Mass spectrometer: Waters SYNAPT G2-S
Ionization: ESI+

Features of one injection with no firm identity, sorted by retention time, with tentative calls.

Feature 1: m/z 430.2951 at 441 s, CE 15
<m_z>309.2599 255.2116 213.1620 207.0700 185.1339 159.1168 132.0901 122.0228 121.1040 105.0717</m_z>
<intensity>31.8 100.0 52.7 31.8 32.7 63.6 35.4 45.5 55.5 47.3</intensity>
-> Best ion formula, uncertain: C26H40NO4+. Another ion of the same compound would help confirm this.

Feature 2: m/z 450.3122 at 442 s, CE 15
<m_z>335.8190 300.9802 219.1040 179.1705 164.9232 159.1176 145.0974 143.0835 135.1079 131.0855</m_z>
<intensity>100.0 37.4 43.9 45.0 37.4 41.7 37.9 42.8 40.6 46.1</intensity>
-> Best ion formula, uncertain: C26H42NO5+. The selected precursor is its M+2 isotope peak.

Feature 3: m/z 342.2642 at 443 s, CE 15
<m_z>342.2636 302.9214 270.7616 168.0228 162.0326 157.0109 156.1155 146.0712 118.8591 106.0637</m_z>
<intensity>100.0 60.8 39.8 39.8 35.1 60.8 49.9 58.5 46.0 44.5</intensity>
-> The ion is C19H36NO4+. This scan alone may not settle the call. Some main peaks are unassigned, so the spectrum may be mixed.

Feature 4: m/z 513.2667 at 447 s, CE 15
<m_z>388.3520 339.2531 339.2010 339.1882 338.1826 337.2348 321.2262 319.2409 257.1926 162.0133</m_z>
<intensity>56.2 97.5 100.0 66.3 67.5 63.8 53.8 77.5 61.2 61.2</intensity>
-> Best ion formula, uncertain: C24H42NaO10+. This scan alone may not settle the call.

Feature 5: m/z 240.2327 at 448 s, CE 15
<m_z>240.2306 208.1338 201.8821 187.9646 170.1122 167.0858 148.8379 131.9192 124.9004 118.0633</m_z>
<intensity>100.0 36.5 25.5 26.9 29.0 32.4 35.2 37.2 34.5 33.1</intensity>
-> The ion is C15H30NO+. This scan alone may not settle the call. Some main peaks are unassigned, so the spectrum may be mixed.

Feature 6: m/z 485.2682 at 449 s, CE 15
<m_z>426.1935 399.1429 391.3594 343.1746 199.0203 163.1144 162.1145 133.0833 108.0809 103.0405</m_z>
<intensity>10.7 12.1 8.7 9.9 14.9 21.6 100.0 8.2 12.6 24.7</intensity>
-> Precursor loses C3H9N to 426.1935. Fragments with one fitting formula: 108.0809 C7H10N+.

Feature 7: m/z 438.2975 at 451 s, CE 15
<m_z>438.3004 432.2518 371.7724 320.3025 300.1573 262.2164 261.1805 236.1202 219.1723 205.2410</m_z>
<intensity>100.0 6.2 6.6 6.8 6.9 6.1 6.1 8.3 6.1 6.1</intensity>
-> Best ion formula, uncertain: C26H41NNaO3+. Another ion of the same compound would help confirm this.

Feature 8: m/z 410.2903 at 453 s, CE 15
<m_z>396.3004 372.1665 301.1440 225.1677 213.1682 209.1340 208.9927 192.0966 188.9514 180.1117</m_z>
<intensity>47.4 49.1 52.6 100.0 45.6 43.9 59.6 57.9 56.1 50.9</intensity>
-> Best ion formula, uncertain: C23H40NO5+. This scan alone may not settle the call. Some main peaks are unassigned, so the spectrum may be mixed.

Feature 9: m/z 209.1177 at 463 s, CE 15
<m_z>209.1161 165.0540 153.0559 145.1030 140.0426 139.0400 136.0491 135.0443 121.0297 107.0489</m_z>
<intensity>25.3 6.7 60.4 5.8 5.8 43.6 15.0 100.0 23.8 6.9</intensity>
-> C12H17O3+; most likely C12H16O3 as [M+H]+. No structure assigned. Confidence 0.84.
Peak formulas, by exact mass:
  209.1161 C12H17O3+ precursor
  165.0540 C9H9O3+ (loss of C3H8)
  153.0559 C8H9O3+ (loss of C4H8)
  139.0400 C7H7O3+ (loss of C5H10)
  135.0443 C8H7O2+ (loss of C4H10O)
  121.0297 C7H5O2+ (loss of C5H12O)
  107.0489 C7H7O+ (loss of C5H10O2)

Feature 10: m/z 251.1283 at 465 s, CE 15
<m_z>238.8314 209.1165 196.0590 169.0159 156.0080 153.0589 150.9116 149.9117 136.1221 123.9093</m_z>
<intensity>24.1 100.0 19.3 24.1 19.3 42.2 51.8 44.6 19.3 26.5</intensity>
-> Best ion formula, uncertain: C14H19O4+. This scan alone may not settle the call. Some main peaks are unassigned, so the spectrum may be mixed.

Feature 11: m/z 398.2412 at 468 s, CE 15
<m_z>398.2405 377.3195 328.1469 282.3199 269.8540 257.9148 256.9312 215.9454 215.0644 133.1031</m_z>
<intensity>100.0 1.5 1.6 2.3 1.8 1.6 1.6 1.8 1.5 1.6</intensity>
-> The ion is C21H33N3NaO3+. Another ion of the same compound would help confirm this.

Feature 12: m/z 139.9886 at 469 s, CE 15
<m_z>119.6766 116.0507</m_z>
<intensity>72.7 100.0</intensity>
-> Reads as inorganic or metal-containing ion. This scan alone may not settle the call. Confidence 0.78.

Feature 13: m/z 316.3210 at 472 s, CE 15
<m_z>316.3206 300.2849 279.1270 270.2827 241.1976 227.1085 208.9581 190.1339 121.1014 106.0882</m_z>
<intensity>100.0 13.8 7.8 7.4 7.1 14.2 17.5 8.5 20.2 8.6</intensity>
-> Best ion formula, uncertain: C19H42NO2+. This scan alone may not settle the call.

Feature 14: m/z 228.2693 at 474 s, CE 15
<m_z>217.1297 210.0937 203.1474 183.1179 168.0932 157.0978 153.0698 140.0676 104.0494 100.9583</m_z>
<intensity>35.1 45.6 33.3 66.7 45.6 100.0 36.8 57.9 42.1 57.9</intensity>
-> Best ion formula, uncertain: C15H34N+. This scan alone may not settle the call. Some main peaks are unassigned, so the spectrum may be mixed. The spectrum may be mixed.

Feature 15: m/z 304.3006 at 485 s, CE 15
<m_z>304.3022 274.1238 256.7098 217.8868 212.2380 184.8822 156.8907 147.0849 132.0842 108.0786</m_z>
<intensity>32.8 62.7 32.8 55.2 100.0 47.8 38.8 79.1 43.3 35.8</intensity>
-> Best ion formula, uncertain: C21H38N+. This scan alone may not settle the call. Some main peaks are unassigned, so the spectrum may be mixed.
